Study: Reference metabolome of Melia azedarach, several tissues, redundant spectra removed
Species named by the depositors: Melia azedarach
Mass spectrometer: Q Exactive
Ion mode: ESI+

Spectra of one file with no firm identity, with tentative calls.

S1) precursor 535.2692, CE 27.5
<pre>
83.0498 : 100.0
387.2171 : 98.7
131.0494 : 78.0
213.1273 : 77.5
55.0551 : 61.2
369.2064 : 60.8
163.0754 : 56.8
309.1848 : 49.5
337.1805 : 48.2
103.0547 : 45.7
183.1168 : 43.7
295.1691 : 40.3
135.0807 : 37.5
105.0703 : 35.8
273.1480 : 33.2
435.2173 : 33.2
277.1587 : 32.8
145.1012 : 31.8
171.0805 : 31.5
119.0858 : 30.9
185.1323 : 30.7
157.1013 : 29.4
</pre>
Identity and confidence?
Best ion formula, uncertain: C32H39O7+.
Peak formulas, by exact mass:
435.2173 C27H31O5+
387.2171 C23H31O5+
369.2064 C23H29O4+
337.1805 C22H25O3+
309.1848 C21H25O2+
295.1691 C20H23O2+
277.1587 C20H21O+
213.1273 C15H17O+
185.1323 C14H17+
183.1168 C14H15+
171.0805 C12H11O+
163.0754 C10H11O2+
157.1013 C12H13+
145.1012 C11H13+
135.0807 C9H11O+
131.0494 C9H7O+
119.0858 C9H11+
105.0703 C8H9+
103.0547 C8H7+
83.0498 C5H7O+
55.0551 C4H7+

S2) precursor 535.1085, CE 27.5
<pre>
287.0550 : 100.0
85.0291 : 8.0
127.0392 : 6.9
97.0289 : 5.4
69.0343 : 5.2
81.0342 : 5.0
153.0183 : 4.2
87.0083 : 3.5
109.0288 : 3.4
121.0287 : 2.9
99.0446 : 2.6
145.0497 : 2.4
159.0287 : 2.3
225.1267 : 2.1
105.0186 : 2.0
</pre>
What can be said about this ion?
[M+H]+ of C24H22O14; probably UNII-Y21Y84KXUM, O=C(O)CC(=O)OCC1OC(Oc2c(-c3ccc(O)cc3)oc3cc(O)cc(O)c3c2=O)C(O)C(O)C1O or a near isomer. Likely class: Flavonoids.
Peak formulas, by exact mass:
287.0550 C15H11O6+
153.0183 C7H5O4+
127.0392 C6H7O3+
97.0289 C5H5O2+
85.0291 C4H5O2+
81.0342 C5H5O+
69.0343 C4H5O+
Structure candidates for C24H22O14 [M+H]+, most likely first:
0.75 UNII-Y21Y84KXUM, O=C(O)CC(=O)OCC1OC(Oc2c(-c3ccc(O)cc3)oc3cc(O)cc(O)c3c2=O)C(O)C(O)C1O
0.25 not listed

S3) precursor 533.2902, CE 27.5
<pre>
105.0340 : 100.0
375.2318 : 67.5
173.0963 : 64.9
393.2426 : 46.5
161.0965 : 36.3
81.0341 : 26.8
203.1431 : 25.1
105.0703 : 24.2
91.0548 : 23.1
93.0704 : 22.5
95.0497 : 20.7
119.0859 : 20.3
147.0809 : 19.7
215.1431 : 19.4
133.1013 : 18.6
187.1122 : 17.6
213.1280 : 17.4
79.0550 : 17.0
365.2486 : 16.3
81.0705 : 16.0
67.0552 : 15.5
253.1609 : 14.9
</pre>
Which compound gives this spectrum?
Ion C33H41O6+, likely [M+H]+ of C33H40O6; structure open. Likely class: Prenol lipids.
Peak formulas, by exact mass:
393.2426 C26H33O3+
375.2318 C26H31O2+
365.2486 C25H33O2+
215.1431 C15H19O+
213.1280 C15H17O+
203.1431 C14H19O+
187.1122 C13H15O+
173.0963 C12H13O+
161.0965 C11H13O+
147.0809 C10H11O+
133.1013 C10H13+
119.0859 C9H11+
105.0703 C8H9+
105.0340 C7H5O+
95.0497 C6H7O+
93.0704 C7H9+
91.0548 C7H7+
81.0705 C6H9+
81.0341 C5H5O+
79.0550 C6H7+
67.0552 C5H7+
